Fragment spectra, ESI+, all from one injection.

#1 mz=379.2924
strong (>30%): 379.2949 [precursor] 362.2869 361.2846 [C22H37N2O2+]
medium (5-30%): 345.2636 344.2569 [C22H34NO2+] 273.1900 185.0945 [C13H13O+] 175.0740 [C11H11O2+] 151.0754 147.0775
Result: Tentative composition C22H39N2O3+. This scan alone may not settle the call. Eluted at 4.5 min.

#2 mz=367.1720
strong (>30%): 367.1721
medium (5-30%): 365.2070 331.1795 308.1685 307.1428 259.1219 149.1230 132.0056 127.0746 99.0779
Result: Tentative composition C17H28NaO7+. This scan alone may not settle the call. Eluted at 4.4 min.

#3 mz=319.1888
strong (>30%): 319.1875 [precursor] 301.1801 203.1057 [C13H15O2+] 165.0907 [C10H13O2+]
medium (5-30%): 301.2159 283.1699 273.1826 [C18H25O2+] 189.0881 [C12H13O2+] 177.0860 175.1082
Result: Likely formula C19H26O4 ([M+H]+, ion C19H27O4+). Eluted at 4.6 min.

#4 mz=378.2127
strong (>30%): 361.2783 319.1476 301.1617 [C15H25O6+] 121.0994 [C9H13+]
medium (5-30%): 344.2547 299.1891 259.1268 241.1409 [C13H21O4+] 177.1270 [C12H17O+] 137.0968
Result: Tentative composition C17H32NO8+. This scan alone may not settle the call. Eluted at 4.6 min.
Possible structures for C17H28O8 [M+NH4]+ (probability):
C=CC(C)(CCC=C(C)C(=O)OC)OC1OC(CO)C(O)C(O)C1O (0.11)
not listed (0.89)

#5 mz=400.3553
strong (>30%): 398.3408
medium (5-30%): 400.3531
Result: Ion formula C27H46NO+; adduct and structure open. This scan alone may not settle the call. Eluted at 4.5 min.

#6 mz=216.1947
strong (>30%): 216.1945 [precursor] 174.1837 [C10H24NO+]
medium (5-30%): 177.0703 175.1890 169.1435 157.8814 157.1814 156.1715 156.0620 137.0569
Result: Likely formula C12H25NO2 ([M+H]+, ion C12H26NO2+). Likely class: Carboxylic acids and derivatives. This scan alone may not settle the call. Eluted at 4.4 min.
Possible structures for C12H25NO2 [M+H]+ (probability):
CCCCCCCCN(CCO)C(C)=O (in silico) (0.18)
not listed (0.82)

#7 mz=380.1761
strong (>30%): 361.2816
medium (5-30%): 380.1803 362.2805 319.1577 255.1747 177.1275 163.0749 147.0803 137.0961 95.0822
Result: Tentative composition C18H28NaO7+. The selected precursor is its M+1 isotope peak. Eluted at 4.5 min.

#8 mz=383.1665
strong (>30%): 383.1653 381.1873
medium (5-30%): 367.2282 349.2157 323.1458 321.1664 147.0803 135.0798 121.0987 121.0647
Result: Tentative composition C17H28NaO8+. Eluted at 4.6 min.

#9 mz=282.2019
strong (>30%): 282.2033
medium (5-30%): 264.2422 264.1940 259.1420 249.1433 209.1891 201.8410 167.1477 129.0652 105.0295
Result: Tentative composition C14H29NNaO3+. Another ion of the same compound would help confirm this. Eluted at 4.5 min.

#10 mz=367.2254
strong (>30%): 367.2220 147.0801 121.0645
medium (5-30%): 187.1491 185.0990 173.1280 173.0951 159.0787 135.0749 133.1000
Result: Ion formula C24H31O3+; adduct and structure open. Eluted at 4.6 min.

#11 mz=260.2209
strong (>30%): 198.1839 [C12H24NO+]
medium (5-30%): 260.2188 [precursor] 218.2066 199.1873 156.1753 86.0607
weak (<5%): 217.1375 113.0584 95.0862
Result: Likely formula C14H29NO3 ([M+H]+, ion C14H30NO3+). This scan alone may not settle the call. Eluted at 4.5 min.

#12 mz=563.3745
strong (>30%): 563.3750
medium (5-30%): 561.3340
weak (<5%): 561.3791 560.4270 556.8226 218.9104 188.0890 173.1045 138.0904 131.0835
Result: Ion formula C27H56NaO10+; adduct and structure open. Another ion of the same compound would help confirm this. Eluted at 4.7 min.

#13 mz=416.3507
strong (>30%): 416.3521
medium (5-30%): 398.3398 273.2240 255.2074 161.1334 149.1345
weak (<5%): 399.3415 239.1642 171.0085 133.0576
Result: [M+H]+ of C27H45NO2; best candidate, uncertain: Tomatidine, CC1CCC2(NC1)OC1CC3C4CCC5CC(O)CCC5(C)C4CCC3(C)C1C2C. Eluted at 4.6 min.

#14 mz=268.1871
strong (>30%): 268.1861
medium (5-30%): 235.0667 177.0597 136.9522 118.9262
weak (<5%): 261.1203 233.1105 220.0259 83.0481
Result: Tentative composition C13H27NNaO3+. Another ion of the same compound would help confirm this. Eluted at 4.5 min.

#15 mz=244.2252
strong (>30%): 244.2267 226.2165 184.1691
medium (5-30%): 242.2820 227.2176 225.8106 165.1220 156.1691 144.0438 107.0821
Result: Likely formula C14H29NO2 ([M+H]+, ion C14H30NO2+). Eluted at 4.4 min.

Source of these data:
Sample origin: Homo sapiens
MS platform: maXis
Study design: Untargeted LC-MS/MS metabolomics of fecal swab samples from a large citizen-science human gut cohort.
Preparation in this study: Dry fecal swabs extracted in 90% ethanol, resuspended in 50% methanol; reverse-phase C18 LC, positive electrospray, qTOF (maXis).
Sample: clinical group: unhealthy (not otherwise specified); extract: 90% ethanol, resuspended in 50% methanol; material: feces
Dataset: AmericanGut3K dataset
Accession: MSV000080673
